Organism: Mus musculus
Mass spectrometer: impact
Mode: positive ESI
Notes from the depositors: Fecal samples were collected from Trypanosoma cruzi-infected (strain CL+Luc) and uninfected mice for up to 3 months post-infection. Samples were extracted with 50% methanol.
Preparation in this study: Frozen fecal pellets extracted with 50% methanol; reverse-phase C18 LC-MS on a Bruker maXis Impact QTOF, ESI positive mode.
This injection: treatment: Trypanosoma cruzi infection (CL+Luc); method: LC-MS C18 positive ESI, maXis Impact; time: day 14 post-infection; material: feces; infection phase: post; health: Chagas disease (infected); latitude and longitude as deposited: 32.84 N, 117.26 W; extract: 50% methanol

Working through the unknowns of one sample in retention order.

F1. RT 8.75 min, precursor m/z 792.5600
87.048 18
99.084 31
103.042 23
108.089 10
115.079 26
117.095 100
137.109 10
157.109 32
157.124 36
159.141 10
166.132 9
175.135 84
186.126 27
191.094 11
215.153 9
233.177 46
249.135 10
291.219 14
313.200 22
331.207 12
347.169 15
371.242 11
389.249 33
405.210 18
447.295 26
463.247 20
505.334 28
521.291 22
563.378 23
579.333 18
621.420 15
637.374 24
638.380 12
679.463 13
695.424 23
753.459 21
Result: By mass alone: 157.124 C9H17O2+, 137.109 C8H13N2+.

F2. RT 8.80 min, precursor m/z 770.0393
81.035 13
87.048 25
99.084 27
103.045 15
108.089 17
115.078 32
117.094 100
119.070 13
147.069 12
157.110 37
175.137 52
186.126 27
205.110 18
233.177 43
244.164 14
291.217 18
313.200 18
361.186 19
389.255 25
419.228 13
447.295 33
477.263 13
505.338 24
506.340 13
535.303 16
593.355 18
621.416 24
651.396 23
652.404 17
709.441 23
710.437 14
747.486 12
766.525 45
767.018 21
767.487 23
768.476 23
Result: By mass alone: 119.070 C5H11O3+, 81.035 C5H5O+.

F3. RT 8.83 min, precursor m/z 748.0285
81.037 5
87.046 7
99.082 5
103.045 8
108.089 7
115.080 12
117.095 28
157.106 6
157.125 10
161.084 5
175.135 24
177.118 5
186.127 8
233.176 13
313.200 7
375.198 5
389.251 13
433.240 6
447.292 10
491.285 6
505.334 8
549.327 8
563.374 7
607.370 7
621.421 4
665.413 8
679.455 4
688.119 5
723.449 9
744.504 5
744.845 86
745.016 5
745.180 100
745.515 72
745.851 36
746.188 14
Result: By mass alone: 99.082 C6H11O+, 87.046 C4H7O2+.

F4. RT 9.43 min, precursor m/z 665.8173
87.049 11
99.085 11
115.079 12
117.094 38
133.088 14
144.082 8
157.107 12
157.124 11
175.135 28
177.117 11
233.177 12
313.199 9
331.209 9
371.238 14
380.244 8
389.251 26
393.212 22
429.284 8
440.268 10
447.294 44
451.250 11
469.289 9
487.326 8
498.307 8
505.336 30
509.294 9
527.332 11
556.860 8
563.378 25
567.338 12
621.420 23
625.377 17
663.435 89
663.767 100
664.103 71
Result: By mass alone: 157.124 C9H17O2+, 144.082 C10H10N+.
